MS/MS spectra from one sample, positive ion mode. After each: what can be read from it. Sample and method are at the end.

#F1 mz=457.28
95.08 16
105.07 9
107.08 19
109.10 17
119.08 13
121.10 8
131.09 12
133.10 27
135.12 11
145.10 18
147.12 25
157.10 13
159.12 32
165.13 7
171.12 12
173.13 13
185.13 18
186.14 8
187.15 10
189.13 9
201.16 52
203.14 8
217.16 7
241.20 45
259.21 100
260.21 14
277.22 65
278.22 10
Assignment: Tentative composition C24H41O8+. RT 164 s.

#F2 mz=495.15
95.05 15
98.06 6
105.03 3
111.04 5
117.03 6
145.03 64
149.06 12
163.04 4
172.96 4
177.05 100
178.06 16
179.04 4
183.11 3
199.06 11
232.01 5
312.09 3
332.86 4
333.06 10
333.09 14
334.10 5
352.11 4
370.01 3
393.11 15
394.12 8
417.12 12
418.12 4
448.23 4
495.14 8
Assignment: Tentative composition C23H27O12+. RT 138 s.

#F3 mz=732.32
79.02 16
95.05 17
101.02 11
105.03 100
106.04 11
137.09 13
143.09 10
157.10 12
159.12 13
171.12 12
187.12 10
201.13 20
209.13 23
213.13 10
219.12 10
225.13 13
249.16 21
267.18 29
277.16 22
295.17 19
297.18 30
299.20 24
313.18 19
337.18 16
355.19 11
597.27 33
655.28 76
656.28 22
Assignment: Likely CC(=O)OCC(=O)OC1C2C(OC(=O)c3ccccc3)C(C)CC2(O)C(OC(C)=O)C2(C)C3CC(C)(C)C(=O)C3CC1(OC(C)=O)C2OC(C)=O or a close isomer (C37H46O14, [M+NH4]+). RT 235 s.
Candidates for C37H46O14 [M+NH4]+, with the chance of each: CC(=O)OCC(=O)OC1C2C(OC(=O)c3ccccc3)C(C)CC2(O)C(OC(C)=O)C2(C)C3CC(C)(C)C(=O)C3CC1(OC(C)=O)C2OC(C)=O 50%; CC(=O)OCC(=O)OC1C2C(OC(=O)c3ccccc3)C(C)CC2(O)C(OC(C)=O)C2(C)CC1(OC(C)=O)CC1C(=O)C(C)(C)C(OC(C)=O)C12 13%; something else 37%

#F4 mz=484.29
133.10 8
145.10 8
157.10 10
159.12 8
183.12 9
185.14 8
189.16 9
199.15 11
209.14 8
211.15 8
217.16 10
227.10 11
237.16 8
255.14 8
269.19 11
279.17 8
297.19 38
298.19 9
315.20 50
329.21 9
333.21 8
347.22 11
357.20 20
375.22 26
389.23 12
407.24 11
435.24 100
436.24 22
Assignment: Likely formula C25H38O8 ([M+NH4]+, ion C25H42NO8+). RT 204 s.

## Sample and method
Instrument: Maxis II HD Bruker q-TOF
Study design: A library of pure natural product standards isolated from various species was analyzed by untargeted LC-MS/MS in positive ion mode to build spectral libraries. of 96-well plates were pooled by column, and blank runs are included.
Sample metadata: run type: standard
Data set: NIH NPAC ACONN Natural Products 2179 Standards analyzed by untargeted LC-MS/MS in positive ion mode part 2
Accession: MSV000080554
